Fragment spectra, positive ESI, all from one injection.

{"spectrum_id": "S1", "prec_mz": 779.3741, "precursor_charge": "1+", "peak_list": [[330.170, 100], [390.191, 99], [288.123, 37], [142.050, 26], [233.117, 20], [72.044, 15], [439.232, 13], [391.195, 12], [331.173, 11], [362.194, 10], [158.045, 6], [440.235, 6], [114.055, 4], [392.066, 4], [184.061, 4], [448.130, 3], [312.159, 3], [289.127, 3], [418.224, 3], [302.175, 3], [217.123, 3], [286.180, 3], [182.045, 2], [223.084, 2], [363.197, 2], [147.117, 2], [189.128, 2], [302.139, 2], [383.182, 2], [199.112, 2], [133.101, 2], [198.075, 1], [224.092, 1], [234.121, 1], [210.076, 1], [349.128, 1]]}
The ion at 390.191 would be the monomer if this is a proton-bound dimer. Low-mass fragments fit 158.045 C6H8NO4+, 142.050 C6H8NO3+, 72.044 C3H6NO+. Retention time: 4.7 min.

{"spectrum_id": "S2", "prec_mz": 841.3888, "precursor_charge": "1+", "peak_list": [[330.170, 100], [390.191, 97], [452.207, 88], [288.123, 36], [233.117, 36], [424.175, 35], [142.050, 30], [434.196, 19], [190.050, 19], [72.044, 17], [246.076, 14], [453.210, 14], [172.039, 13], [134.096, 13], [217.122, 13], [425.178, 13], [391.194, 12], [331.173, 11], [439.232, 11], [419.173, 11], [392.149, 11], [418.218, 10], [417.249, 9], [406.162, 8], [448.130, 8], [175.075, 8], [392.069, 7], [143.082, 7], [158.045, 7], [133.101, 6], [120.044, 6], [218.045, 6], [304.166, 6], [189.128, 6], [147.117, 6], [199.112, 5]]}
Main product ions: 452.207 C26H30NO6+, 390.191 C21H28NO6+, 330.170 C19H24NO4+. Tentative composition C43H53N8O10+. Likely class: Peptidomimetics. Retention time: 4.7 min.
Possible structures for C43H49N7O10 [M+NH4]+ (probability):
  Virginiamycin S1, CCC1NC(=O)C(NC(=O)c2ncccc2O)C(C)OC(=O)C(c2ccccc2)NC(=O)C2CC(=O)CCN2C(=O)C(Cc2ccccc2)N(C)C(=O)C2CCCN2C1=O 49%
  none of these 51%

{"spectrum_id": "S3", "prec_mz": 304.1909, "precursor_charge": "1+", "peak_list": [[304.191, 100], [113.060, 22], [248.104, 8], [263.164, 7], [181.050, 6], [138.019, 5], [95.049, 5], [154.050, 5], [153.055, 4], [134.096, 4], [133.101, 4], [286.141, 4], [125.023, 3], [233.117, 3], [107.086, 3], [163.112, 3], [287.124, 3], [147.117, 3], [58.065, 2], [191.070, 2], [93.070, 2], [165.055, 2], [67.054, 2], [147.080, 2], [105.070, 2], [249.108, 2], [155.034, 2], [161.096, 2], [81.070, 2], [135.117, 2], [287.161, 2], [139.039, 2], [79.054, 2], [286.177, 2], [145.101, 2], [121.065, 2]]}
Fragments: 263.164 C16H23O3+, 138.019 C6H4NO3+, 113.060 C6H9O2+, 95.049 C6H7O+. Tentative composition C18H26NO3+. Retention time: 4.8 min.

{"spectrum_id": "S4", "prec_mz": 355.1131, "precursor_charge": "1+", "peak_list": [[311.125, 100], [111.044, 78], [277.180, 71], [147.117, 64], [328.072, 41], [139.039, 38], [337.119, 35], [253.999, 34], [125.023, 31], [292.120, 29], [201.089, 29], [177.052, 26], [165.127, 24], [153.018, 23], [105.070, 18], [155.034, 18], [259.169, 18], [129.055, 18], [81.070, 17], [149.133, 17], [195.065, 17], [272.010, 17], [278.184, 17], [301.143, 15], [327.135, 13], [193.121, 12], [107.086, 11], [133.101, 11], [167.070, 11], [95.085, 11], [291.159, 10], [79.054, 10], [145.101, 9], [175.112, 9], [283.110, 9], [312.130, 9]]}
Low-mass fragments fit 147.117 C11H15+, 139.039 C7H7O3+, 111.044 C6H7O2+. Retention time: 4.9 min.

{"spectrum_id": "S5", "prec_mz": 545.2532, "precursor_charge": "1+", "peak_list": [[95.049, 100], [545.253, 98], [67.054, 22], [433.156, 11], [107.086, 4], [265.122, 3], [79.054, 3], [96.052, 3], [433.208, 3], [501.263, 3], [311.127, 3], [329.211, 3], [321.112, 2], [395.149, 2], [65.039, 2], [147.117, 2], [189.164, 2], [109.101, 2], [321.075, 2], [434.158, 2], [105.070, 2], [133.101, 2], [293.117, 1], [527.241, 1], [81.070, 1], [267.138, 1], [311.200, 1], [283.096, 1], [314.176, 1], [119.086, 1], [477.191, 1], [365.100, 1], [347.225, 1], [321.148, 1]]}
Formula candidates: C33H37O7+ 0.89. If right, neutral C33H36O7, [M+H]+. If C33H37O7+: fragment formulas: 107.086 C8H11+, 95.049 C6H7O+, 67.054 C5H7+. Retention time: 4.9 min.

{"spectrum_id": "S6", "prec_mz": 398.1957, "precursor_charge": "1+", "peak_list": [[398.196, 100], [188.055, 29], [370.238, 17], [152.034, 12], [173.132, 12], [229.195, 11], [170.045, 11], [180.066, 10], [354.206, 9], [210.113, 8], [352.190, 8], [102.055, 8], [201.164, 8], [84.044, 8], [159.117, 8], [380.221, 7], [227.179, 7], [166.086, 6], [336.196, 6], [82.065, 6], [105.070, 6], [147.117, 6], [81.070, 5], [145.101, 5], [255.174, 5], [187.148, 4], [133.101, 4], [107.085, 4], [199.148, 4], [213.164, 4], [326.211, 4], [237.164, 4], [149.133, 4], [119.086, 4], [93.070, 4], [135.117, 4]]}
Neutral losses: CO2 to 354.206, CH2O2 to 352.190. Low-mass fragments fit 173.132 C13H17+, 170.045 C7H8NO4+, 102.055 C4H8NO2+. Retention time: 4.9 min.

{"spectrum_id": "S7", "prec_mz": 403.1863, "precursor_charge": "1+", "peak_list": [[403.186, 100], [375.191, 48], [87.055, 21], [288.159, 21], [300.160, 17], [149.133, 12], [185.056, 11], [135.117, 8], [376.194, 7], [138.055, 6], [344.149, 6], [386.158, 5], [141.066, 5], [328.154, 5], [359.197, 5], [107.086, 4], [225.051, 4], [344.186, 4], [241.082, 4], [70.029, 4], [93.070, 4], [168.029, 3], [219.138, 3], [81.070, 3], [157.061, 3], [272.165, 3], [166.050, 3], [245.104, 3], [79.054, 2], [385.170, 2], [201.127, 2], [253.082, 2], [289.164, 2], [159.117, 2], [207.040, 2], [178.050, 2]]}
Neutral losses: CO to 375.191. Fragments: 375.191 C20H27N2O5+, 288.159 C17H22NO3+, 87.055 C3H7N2O+. C21H27N2O6+; most likely C21H26N2O6 as [M+H]+. No structure assigned. Retention time: 4.9 min.

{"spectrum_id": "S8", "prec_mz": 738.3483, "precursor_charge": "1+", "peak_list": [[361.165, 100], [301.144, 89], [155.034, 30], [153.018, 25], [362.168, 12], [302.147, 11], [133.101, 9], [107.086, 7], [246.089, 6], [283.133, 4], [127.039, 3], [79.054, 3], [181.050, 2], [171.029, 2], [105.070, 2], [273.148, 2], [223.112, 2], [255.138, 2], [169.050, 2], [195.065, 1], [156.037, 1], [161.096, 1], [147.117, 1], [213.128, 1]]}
C40H52NO12+; most likely C20H24O6 as [2M+NH4]+. No structure assigned. This ion alone may not settle the call. Retention time: 5.0 min.

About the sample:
Sample origin: Alternaria
MS platform: Q Exactive
Run details: material: fungal culture extract; method: C18 reverse phase, positive ESI, Q Exactive; time: 3 weeks; extract: ethyl acetate
Data set: Chemical and Genetic Fungal Diversity
Accession: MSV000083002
